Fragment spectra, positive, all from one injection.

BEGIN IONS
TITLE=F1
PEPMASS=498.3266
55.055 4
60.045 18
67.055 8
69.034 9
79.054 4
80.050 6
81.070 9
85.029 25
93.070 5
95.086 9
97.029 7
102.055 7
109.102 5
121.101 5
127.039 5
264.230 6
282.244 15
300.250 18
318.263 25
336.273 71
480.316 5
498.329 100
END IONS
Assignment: Losses from the precursor: C6H12O6 to 318.263. Low-mass fragments fit 121.101 C9H13+, 109.102 C8H13+, 102.055 C4H8NO2+, 97.029 C5H5O2+, 95.086 C7H11+, 93.070 C7H9+, 85.029 C4H5O2+, 81.070 C6H9+, 80.050 C5H6N+, 79.054 C6H7+, 69.034 C4H5O+, 67.055 C5H7+, 55.055 C4H7+. No confident formula. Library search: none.

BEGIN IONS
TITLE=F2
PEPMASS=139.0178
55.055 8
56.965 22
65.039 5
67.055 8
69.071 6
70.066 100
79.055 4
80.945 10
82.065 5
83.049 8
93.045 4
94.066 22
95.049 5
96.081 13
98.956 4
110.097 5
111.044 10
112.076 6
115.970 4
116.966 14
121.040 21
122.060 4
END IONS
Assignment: Low-mass fragments fit 65.039 C5H5+. No confident formula. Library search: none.

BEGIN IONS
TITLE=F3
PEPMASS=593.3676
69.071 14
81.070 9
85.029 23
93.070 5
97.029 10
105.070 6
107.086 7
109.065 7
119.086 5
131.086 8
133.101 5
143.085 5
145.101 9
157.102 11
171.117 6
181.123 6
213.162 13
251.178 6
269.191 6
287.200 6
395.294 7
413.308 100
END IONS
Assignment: Ion formula C33H53O9+; adduct and structure open.

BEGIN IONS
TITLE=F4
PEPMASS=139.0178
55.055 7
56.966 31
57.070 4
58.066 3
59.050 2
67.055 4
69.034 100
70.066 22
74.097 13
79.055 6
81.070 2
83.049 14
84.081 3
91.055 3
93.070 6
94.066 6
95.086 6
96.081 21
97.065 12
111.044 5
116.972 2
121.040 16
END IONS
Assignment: Low-mass fragments fit 55.055 C4H7+. No confident formula. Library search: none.

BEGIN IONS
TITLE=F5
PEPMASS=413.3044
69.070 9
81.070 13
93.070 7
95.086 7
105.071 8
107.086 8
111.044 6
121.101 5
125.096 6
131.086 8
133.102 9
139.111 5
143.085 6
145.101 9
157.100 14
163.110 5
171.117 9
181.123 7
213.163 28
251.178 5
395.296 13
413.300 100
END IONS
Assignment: Low-mass fragments fit 171.117 C13H15+, 145.101 C11H13+, 133.102 C10H13+, 131.086 C10H11+, 121.101 C9H13+, 111.044 C6H7O2+, 107.086 C8H11+, 105.071 C8H9+, 95.086 C7H11+, 93.070 C7H9+, 81.070 C6H9+, 69.070 C5H9+. No confident formula. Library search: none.

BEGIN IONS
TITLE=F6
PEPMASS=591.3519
57.034 7 C3H5O+
61.029 8 C2H5O2+
69.070 49 C5H9+
81.070 9 C6H9+
85.028 42 C4H5O2+
93.070 8 C7H9+
95.086 9 C7H11+
97.028 16 C5H5O2+
105.070 7 C8H9+
107.086 8 C8H11+
115.075 13 C6H11O2+
127.038 7 C6H7O3+
133.102 9 C10H13+
145.101 14 C11H13+
157.102 9 C12H13+
159.117 10 C12H15+
279.210 8
297.219 16
315.231 10 C21H31O2+
393.276 20
411.291 38 C27H39O3+
429.298 100
END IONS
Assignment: Ion formula C33H51O9+; adduct and structure open. (p = 0.99).

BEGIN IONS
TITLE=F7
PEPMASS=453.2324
55.055 13 C4H7+
67.055 46 C5H7+
69.070 14 C5H9+
71.050 52 C4H7O+
79.055 19 C6H7+
81.070 37 C6H9+
85.028 34 C4H5O2+
91.055 12 C7H7+
93.070 35 C7H9+
95.086 45 C7H11+
99.081 21 C6H11O+
100.112 13
109.101 30 C8H13+
121.102 26 C9H13+
131.086 13 C10H11+
139.112 27 C9H15O+
157.122 17 C9H17O2+
159.118 21 C12H15+
219.139 21 C14H19O2+
237.148 35 C14H21O3+
255.159 40 C14H23O4+
273.168 100
END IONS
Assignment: Ion C20H37O11+, likely [M+H]+ of C20H36O11; structure open. (p = 0.84).

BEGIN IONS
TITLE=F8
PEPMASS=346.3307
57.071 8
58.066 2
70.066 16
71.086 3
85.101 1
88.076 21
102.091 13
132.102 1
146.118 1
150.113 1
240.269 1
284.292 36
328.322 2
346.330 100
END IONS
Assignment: Low-mass fragments fit 88.076 C4H10NO+, 71.086 C5H11+, 70.066 C4H8N+. Often a marker: 70.066 (proline immonium); isomers are possible. No confident formula. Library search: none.

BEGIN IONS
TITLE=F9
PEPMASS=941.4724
67.055 4 C5H7+
69.071 17 C5H9+
81.034 7 C5H5O+
83.050 17 C5H7O+
85.029 100 C4H5O2+
97.028 14 C5H5O2+
105.070 4
109.029 5 C6H5O2+
111.044 35 C6H7O2+
115.075 6 C6H11O2+
127.038 24 C6H7O3+
129.054 52 C6H9O3+
145.050 5 C6H9O4+
159.116 4
171.064 90
189.076 100 C8H13O5+
297.219 5
393.277 7
411.285 7
617.368 5 C35H53O9+
761.404 6
941.477 4 C47H73O19+ (precursor)
END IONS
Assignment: Ion formula probably C47H73O19+. (p = 0.70).

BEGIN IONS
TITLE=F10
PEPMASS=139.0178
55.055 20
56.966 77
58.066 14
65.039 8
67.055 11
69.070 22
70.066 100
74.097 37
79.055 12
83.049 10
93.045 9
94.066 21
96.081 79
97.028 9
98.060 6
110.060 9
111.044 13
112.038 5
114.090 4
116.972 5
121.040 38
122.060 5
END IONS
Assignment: Low-mass fragments fit 65.039 C5H5+, 55.055 C4H7+. No confident formula. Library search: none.

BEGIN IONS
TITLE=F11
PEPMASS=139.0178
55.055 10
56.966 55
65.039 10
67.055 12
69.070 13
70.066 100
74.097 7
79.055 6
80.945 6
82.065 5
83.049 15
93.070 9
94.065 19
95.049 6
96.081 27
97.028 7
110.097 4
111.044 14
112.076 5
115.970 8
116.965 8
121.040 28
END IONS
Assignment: Low-mass fragments fit 65.039 C5H5+, 55.055 C4H7+. No confident formula. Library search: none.

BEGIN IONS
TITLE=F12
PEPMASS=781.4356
57.034 29 C3H5O+
69.070 48 C5H9+
73.029 14 C3H5O2+
75.044 82 C3H7O2+
85.029 64 C4H5O2+
97.028 25 C5H5O2+
109.064 21 C7H9O+
115.075 25 C6H11O2+
143.085 16 C11H11+
145.102 15 C11H13+
155.086 12 C12H11+
157.102 19 C12H13+
159.117 12 C12H15+
167.106 17 C10H15O2+
195.116 12
251.178 100
253.195 13 C19H25+
269.188 87
395.296 12 C27H39O2+
415.244 60 C32H31+
475.266 28
619.377 55
END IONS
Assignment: Ion formula C41H65O14+; adduct and structure open. Likely class: Steroids and steroid derivatives. (p = 0.97).

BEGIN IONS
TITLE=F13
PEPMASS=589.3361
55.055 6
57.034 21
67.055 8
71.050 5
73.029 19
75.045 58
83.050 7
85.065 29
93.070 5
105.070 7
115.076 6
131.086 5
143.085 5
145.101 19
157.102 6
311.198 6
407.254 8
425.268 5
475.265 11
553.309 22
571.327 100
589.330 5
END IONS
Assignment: Losses from the precursor: H2O to 571.327. Low-mass fragments fit 157.102 C12H13+, 145.101 C11H13+, 115.076 C6H11O2+, 105.070 C8H9+, 85.065 C5H9O+, 83.050 C5H7O+, 75.045 C3H7O2+, 73.029 C3H5O2+, 67.055 C5H7+. No confident formula. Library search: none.

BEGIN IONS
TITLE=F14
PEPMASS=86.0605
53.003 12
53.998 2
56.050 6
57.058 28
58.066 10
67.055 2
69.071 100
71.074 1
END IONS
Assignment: Losses from the precursor: CO to 58.066. Low-mass fragments fit 58.066 C3H8N+, 56.050 C3H6N+. No confident formula. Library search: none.

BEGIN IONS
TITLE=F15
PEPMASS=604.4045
57.071 47 C4H9+
73.029 100 C3H5O2+
87.044 7 C4H7O2+
89.060 22 C4H9O2+
91.054 4
93.070 4 C7H9+
119.086 2
121.065 16 C8H9O+
133.085 14 C6H13O3+
147.080 7 C10H11O+
149.095 2
150.067 4
165.090 6
177.113 5 C8H17O4+
205.107 5 C9H17O5+
209.118 3
233.191 10 C16H25O+
277.216 13 C18H29O2+
321.244 3
447.262 8
559.380 6
604.403 26 C31H58NO10+ (precursor)
END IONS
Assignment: Ion C31H58NO10+, likely [M+NH4]+ of C31H54O10; structure open. (p = 0.76).
Structure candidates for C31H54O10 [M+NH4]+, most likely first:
  0.17 CC(C)(C)CC(C)(C)c1ccc(OCCOCCOCCOCCOCCOCCOCCOCCOC=O)cc1 (in silico)
  0.83 not listed

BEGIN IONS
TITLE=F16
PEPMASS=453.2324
55.055 13 C4H7+
67.055 46 C5H7+
69.070 14 C5H9+
71.050 52 C4H7O+
79.055 19 C6H7+
81.070 37 C6H9+
85.028 34 C4H5O2+
91.055 12 C7H7+
93.070 35 C7H9+
95.086 45 C7H11+
99.081 21 C6H11O+
100.112 13
109.101 30 C8H13+
121.102 26 C9H13+
131.086 13 C10H11+
139.112 27 C9H15O+
157.122 17 C9H17O2+
159.118 21 C12H15+
219.139 21 C14H19O2+
237.148 35 C14H21O3+
255.159 40 C14H23O4+
273.168 100
END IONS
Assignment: Ion C20H37O11+, likely [M+H]+ of C20H36O11; structure open. (p = 0.84).

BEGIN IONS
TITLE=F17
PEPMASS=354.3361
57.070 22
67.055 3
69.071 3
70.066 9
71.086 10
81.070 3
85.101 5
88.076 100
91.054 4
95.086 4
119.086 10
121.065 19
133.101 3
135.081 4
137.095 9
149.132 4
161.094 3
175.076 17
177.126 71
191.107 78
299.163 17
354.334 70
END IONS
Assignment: Low-mass fragments fit 121.065 C8H9O+, 119.086 C9H11+, 88.076 C4H10NO+, 71.086 C5H11+, 70.066 C4H8N+, 57.070 C4H9+. No confident formula. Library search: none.

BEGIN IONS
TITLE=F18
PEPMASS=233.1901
57.071 100 C4H9+
69.071 2
81.034 1
91.054 2
93.071 2
95.086 2
97.029 1
107.084 1
117.069 1
121.065 13 C8H9O+
133.101 1
135.118 1
150.067 1
175.111 2
177.128 23 C12H17O+ (C4H8 lost)
201.126 1
217.158 14
233.191 73 C16H25O+ (precursor)
END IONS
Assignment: Ion formula probably C16H25O+. The call may need more than this one scan. (p = 0.84).
Structure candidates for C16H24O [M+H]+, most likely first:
  0.07 1-(3,5-ditert-butylphenyl)ethanone, CC(=O)c1cc(C(C)(C)C)cc(C(C)(C)C)c1
  0.06 2,6-ditert-butyl-4-ethenylphenol, C=Cc1cc(C(C)(C)C)c(O)c(C(C)(C)C)c1
  0.87 not listed

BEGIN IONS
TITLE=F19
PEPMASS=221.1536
55.055 21 C4H7+
58.066 16
67.055 23 C5H7+
69.070 18 C5H9+
79.055 28 C6H7+
81.071 26 C6H9+
91.055 55 C7H7+
93.070 31 C7H9+
95.086 21 C7H11+
97.028 34 C5H5O2+
105.070 78 C8H9+
107.086 19 C8H11+
119.086 70 C9H11+
133.102 27 C10H13+ (C4H8O2 lost)
147.081 14 C10H11O+ (C4H10O lost)
161.132 100
163.123 13
175.148 19 C13H19+ (CH2O2 lost)
185.133 15 C14H17+ (2 H2O lost)
193.159 24 C13H21O+ (CO lost)
203.144 32 C14H19O+ (H2O lost)
221.153 94 C14H21O2+ (precursor)
END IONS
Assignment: Ion formula C14H21O2+; adduct and structure open. (p = 1.00).

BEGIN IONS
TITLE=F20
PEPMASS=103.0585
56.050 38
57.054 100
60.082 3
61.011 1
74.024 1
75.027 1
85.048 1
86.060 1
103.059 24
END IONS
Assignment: Losses from the precursor: CH2O2 to 57.054. No confident formula. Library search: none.

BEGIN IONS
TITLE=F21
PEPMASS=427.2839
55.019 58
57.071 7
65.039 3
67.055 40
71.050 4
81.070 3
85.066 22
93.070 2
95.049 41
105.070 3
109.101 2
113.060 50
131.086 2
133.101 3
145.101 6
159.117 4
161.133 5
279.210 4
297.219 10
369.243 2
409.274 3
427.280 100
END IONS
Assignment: Low-mass fragments fit 161.133 C12H17+, 159.117 C12H15+, 145.101 C11H13+, 113.060 C6H9O2+, 95.049 C6H7O+, 85.066 C5H9O+, 71.050 C4H7O+, 67.055 C5H7+. No confident formula. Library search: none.

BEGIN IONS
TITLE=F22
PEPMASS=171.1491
55.055 23 C4H7+
56.965 6
68.953 5
72.045 100 C3H6NO+ (C6H13N lost)
78.997 5
83.086 26 C6H11+ (C3H8N2O lost)
84.045 6 C4H6NO+ (C5H13N lost)
89.071 88 C3H9N2O+ (C6H10 lost)
89.940 10
97.008 7
98.975 5
107.951 7
110.013 7
119.018 11
120.023 4
125.961 4
128.023 9
130.008 5
130.966 11
148.019 8
148.977 22
171.149 92 C9H19N2O+ (precursor)
END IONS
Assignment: Tentatively 3-Cyclohexyl-1,1-dimethylurea, CN(C)C(=O)NC1CCCCC1 (C9H18N2O, [M+H]+). (p = 0.53).
Structure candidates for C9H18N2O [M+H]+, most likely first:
  0.53 3-Cyclohexyl-1,1-dimethylurea, CN(C)C(=O)NC1CCCCC1
  0.47 not listed
